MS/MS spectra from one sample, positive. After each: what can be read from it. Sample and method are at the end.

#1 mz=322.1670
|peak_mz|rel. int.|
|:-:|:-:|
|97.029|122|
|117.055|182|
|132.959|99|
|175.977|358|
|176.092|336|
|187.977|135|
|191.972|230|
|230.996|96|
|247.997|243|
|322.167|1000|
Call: Small ions: 117.055 C5H9O3+, 97.029 C5H5O2+. No confident formula. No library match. Elutes at 56 s.

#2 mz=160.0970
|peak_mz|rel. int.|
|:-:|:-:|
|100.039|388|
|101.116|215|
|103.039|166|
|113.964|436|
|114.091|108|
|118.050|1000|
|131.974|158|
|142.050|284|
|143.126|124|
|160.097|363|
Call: Ion C7H14NO3+, likely [M+H]+ of C7H13NO3; structure open. Confidence 0.85. Elutes at 52 s.
Annotated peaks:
160.097 = C7H14NO3+ precursor
118.050 = C4H8NO3+ (C3H6 lost)
114.091 = C6H12NO+ (CH2O2 lost)
103.039 = C4H7O3+ (C3H7N lost)
100.039 = C4H6NO2+ (C3H8O lost)

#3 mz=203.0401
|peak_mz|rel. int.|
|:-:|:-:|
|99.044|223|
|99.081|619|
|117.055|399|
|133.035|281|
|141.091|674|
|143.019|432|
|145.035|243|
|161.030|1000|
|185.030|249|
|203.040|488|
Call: Mass differences fit H2O to 185.030, C2H2O to 161.030, C2H4O2 to 143.019. No confident formula. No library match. Elutes at 57 s.

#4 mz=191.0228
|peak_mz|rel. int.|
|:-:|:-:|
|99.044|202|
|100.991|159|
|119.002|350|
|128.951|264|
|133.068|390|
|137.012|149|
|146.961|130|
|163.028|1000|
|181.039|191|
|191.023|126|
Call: Likely iron adduct ion: FeC3H11N4O2+. Confidence 0.95. Elutes at 53 s.

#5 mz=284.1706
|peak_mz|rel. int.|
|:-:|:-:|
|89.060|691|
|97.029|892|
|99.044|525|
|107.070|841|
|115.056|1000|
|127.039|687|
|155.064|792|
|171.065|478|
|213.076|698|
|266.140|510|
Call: Ion formula probably C11H26NO7+. Another ion of the same compound would help confirm this. Elutes at 54 s.

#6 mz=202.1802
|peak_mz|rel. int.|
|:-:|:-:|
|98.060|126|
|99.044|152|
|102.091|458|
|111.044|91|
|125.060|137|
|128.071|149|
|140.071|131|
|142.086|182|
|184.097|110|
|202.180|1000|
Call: Ion C11H24NO2+, likely [M+H]+ of C11H23NO2; structure open. Elutes at 52 s.

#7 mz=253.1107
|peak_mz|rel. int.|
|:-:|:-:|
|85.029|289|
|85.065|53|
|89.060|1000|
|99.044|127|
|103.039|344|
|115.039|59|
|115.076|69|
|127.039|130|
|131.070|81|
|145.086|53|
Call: Small ions: 145.086 C7H13O3+, 131.070 C6H11O3+, 115.076 C6H11O2+, 103.039 C4H7O3+, 89.060 C4H9O2+, 85.065 C5H9O+. Formula candidates: C10H21O5S+, score 0.43. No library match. Elutes at 55 s.

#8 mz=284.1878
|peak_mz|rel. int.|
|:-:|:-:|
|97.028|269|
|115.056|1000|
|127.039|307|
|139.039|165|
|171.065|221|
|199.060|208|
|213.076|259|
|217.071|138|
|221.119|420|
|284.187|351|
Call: Small ions: 139.039 C7H7O3+, 127.039 C6H7O3+. No confident formula. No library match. Elutes at 52 s.

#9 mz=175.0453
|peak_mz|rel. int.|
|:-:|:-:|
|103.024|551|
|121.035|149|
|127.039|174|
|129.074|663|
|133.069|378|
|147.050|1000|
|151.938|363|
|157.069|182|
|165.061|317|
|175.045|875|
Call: Mass differences fit CO to 147.050. No confident formula. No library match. Elutes at 52 s.

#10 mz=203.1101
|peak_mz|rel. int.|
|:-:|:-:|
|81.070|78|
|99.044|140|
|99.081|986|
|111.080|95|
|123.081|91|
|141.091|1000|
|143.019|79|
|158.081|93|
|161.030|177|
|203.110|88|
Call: Ion formula probably C10H19O2S+. Confidence 0.59. Elutes at 58 s.
Annotated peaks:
203.110 = C10H19O2S+ precursor
141.091 = C8H13O2+ (C2H6S lost)
123.081 = C8H11O+ (C2H8OS lost)
111.080 = C7H11O+ (C3H8OS lost)
99.081 = C6H11O+ (C4H8OS lost)
99.044 = C5H7O2+ (C5H12S lost)
81.070 = C6H9+ (C4H10O2S lost)

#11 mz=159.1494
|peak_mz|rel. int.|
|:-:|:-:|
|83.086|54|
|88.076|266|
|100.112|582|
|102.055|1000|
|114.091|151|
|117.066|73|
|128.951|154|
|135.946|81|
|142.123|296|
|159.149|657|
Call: The ion is C8H19N2O+. Confidence 1.00. Elutes at 54 s.
Annotated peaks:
159.149 = C8H19N2O+ precursor
142.123 = C8H16NO+ (NH3 lost)
114.091 = C6H12NO+ (C2H7N lost)
100.112 = C6H14N+ (C2H5NO lost)
88.076 = C4H10NO+ (C4H9N lost)
83.086 = C6H11+ (C2H8N2O lost)

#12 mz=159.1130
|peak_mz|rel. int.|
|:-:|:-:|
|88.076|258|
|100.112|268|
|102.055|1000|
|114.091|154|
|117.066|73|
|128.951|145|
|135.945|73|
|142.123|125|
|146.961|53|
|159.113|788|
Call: Ion formula probably C7H15N2O2+. Confidence 0.77. Elutes at 54 s.
Annotated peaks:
159.113 = C7H15N2O2+ precursor
117.066 = C4H9N2O2+ (C3H6 lost)
114.091 = C6H12NO+ (CH3NO lost)
102.055 = C4H8NO2+ (C3H7N lost)
100.112 = C6H14N+ (CHNO2 lost)
88.076 = C4H10NO+ (C3H5NO lost)
Possible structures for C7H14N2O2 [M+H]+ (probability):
0.10 2-amino-4-(prop-2-enylamino)butanoic acid, C=CCNCCC(N)C(=O)O
0.90 not listed

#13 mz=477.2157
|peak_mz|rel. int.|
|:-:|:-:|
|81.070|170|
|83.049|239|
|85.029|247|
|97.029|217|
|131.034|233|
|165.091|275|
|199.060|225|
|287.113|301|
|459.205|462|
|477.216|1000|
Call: Mass differences fit H2O to 459.205. Small ions: 97.029 C5H5O2+, 85.029 C4H5O2+, 83.049 C5H7O+, 81.070 C6H9+. Formula candidates: C22H37O9S+, score 0.27. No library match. Elutes at 56 s.

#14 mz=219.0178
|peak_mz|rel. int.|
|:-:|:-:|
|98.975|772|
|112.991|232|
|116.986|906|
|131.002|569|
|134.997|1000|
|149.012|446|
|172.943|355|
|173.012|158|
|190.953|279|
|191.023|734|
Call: Likely calcium adduct ion: CaC6H11O6+. Confidence 0.94. Elutes at 58 s.

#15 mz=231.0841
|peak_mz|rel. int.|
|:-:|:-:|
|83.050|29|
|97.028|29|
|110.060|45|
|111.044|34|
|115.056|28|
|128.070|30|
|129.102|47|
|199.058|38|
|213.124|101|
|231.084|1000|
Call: Mass differences fit CH4O to 199.058. Small ions: 110.060 C6H8NO+. No confident formula. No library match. Elutes at 53 s.

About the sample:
Source given for the study: environmental samples
Acquired on: Q Exactive
This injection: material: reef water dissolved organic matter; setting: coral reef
Title: Moorea2021 Diel PearlJam Recharge
Keywords: Coral reefs, DOM
